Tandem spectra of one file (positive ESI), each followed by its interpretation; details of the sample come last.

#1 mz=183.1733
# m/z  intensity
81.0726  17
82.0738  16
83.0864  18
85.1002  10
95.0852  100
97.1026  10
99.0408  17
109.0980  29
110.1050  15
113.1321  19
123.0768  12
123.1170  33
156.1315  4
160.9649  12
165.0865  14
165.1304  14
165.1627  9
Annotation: The ion is C12H23O+. This scan alone may not settle the call. RT 6.3 min.

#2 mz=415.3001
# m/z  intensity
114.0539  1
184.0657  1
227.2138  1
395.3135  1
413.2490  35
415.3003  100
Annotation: Ion formula probably C21H44NaO6+. Another ion of the same compound would help confirm this. RT 6.3 min.

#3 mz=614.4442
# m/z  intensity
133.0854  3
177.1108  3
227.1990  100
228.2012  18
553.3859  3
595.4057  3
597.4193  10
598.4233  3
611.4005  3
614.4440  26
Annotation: [M+NH4]+ of C30H60O11; a weak lead is CCCCCCCCCCCC(=O)OCCOCCOCCOCCOCCOCCOCCOCCOCCO or something close to it. Likely class: Fatty Acyls. RT 6.4 min.
Fragment ions: m/z 227.1990 C14H27O2+ | m/z 597.4193 C30H61O11+ (NH3 lost) | m/z 614.4440 C30H64NO11+ precursor
Structure candidates for C30H60O11 [M+NH4]+, most likely first: CCCCCCCCCCCC(=O)OCCOCCOCCOCCOCCOCCOCCOCCOCCO, p=0.70 | something else, p=0.30

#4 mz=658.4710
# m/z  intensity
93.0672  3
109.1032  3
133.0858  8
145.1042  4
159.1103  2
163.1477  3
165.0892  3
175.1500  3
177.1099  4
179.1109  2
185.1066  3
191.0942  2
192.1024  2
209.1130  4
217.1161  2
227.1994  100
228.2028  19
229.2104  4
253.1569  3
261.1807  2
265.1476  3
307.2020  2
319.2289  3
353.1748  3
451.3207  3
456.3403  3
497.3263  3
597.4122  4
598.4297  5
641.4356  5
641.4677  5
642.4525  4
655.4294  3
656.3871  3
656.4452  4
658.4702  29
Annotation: [M+NH4]+ of C32H64O12; a weak lead is CCCCCCCCCCCC(=O)OCCOCCOCCOCCOCCOCCOCCOCCOCCOCCO or something close to it. This scan alone may not settle the call. RT 6.4 min.
Fragment ions: m/z 133.0858 C6H13O3+ | m/z 227.1994 C14H27O2+ | m/z 597.4122 C30H61O11+ (C2H7NO lost) | m/z 658.4702 C32H68NO12+ precursor
Structure candidates for C32H64O12 [M+NH4]+, most likely first: CCCCCCCCCCCC(=O)OCCOCCOCCOCCOCCOCCOCCOCCOCCOCCO, p=0.66 | something else, p=0.34

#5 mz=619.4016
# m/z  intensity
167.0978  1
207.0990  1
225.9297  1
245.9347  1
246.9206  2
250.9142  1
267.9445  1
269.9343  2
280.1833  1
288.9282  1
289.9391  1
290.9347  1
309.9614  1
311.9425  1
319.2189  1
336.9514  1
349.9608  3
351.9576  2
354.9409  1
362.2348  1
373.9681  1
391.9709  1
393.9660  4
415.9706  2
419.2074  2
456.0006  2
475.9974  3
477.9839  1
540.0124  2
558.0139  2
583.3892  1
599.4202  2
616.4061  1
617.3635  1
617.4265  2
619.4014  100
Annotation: The ion is C30H60NaO11+. Another ion of the same compound would help confirm this. RT 6.4 min.

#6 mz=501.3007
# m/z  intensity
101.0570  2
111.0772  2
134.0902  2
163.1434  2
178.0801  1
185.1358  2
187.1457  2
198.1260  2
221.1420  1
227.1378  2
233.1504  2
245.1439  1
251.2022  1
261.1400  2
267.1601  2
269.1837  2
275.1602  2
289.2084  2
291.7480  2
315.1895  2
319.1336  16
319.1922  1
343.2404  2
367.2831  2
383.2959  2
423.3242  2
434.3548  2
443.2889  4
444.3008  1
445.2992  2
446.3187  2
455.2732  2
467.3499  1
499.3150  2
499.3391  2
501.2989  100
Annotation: The ion is C24H46NaO9+. This scan alone may not settle the call. RT 6.4 min.

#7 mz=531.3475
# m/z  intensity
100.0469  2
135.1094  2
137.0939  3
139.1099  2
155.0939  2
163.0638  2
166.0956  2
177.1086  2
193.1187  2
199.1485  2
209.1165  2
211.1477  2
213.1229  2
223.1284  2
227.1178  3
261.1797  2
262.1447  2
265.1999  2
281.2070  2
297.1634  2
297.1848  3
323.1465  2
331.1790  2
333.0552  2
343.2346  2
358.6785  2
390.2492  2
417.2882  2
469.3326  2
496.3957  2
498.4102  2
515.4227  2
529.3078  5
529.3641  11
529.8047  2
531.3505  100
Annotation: Ion formula probably C26H52NaO9+. Another ion of the same compound would help confirm this. RT 6.4 min.

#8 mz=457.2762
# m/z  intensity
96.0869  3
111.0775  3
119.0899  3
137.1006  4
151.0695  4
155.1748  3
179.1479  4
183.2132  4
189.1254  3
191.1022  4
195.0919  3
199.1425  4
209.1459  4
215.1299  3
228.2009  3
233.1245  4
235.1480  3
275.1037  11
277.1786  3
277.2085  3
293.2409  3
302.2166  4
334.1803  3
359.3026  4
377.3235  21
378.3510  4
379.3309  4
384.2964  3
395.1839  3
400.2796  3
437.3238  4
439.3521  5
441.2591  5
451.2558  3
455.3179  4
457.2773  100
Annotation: Ion formula probably C22H42NaO8+. This scan alone may not settle the call. RT 6.4 min.

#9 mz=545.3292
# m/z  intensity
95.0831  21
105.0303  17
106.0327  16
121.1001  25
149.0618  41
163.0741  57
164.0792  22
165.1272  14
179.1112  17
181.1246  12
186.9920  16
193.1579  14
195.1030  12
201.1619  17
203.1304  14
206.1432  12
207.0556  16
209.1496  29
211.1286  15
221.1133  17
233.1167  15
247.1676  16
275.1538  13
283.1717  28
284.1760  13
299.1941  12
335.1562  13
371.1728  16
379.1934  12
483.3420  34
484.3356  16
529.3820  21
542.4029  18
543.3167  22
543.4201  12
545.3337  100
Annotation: Small ions: 165.1272 C11H17O+, 121.1001 C9H13+. RT 6.4 min.

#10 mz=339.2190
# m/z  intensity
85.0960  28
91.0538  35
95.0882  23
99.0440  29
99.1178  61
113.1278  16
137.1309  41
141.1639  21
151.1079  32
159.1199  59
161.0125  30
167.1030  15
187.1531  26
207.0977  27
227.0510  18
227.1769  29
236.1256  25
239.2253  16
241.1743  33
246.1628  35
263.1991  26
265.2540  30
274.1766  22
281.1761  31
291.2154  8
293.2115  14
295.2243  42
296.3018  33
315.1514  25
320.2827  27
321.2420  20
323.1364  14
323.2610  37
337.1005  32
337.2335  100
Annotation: Ion formula probably C16H35O5S+. This scan alone may not settle the call. Some main peaks are unassigned, so the spectrum may be mixed. RT 6.4 min.

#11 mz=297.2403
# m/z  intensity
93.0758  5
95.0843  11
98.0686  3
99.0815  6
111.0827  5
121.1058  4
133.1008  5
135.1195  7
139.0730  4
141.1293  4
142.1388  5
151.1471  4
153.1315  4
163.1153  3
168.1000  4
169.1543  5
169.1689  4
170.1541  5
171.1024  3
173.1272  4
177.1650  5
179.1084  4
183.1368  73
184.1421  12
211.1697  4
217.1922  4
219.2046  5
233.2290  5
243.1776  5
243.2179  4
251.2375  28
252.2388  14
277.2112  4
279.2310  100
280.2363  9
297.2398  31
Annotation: Ion formula probably C18H33O3+. RT 6.4 min.
Fragment ions: m/z 95.0843 C7H11+ | m/z 133.1008 C10H13+ | m/z 151.1471 C11H19+ | m/z 183.1368 C11H19O2+ | m/z 279.2310 C18H31O2+ (H2O lost) | m/z 297.2398 C18H33O3+ precursor

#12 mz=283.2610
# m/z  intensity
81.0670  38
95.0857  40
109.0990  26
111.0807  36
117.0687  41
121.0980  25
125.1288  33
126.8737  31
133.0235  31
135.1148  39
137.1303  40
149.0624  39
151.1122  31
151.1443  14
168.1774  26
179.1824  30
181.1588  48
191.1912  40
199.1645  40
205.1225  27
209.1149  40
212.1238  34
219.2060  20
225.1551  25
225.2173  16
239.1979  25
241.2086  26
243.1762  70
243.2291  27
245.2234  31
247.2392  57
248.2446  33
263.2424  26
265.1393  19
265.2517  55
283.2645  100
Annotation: Losses from the precursor: 2 H2O to 247.2392. Small ions: 111.0807 C7H11O+, 95.0857 C7H11+. RT 6.4 min.

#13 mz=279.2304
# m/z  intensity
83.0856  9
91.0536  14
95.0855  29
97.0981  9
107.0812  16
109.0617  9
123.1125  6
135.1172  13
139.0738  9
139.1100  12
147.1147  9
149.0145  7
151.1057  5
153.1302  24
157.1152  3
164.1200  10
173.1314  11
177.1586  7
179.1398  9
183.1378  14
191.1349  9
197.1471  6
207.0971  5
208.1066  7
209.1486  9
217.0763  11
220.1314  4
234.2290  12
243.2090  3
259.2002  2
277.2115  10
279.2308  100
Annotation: The ion is C18H31O2+. This scan alone may not settle the call. RT 6.4 min.

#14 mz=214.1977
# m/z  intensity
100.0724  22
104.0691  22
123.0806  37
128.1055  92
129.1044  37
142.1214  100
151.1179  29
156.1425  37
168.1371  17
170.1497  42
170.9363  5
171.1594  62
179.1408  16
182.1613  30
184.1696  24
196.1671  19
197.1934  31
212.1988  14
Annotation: No confident match or formula. RT 6.5 min.

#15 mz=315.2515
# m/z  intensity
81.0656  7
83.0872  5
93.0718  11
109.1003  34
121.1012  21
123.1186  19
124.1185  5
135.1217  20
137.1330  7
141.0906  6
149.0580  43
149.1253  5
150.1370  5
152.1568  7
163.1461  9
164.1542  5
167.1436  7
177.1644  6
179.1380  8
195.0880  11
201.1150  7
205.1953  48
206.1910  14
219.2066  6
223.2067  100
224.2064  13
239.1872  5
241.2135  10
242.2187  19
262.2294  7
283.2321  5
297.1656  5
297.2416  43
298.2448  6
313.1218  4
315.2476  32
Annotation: Likely formula C18H34O4 ([M+H]+, ion C18H35O4+). RT 6.5 min.

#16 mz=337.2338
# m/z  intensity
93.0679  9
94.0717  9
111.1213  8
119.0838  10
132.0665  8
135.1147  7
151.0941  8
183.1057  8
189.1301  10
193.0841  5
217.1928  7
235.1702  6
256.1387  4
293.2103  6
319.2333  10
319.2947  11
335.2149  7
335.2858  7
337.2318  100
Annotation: Ion formula probably C20H33O4+. This scan alone may not settle the call. RT 6.5 min.

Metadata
Species: Homo sapiens
Instrument: maXis
Preparation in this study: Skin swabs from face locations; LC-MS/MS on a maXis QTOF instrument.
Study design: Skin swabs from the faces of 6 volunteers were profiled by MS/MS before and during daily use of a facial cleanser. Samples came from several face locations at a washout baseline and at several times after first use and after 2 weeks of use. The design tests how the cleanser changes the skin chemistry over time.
Time: day 1, 0 hours after first use
Treatment: Colgate facial cleanser
Material: facial skin swab
Study: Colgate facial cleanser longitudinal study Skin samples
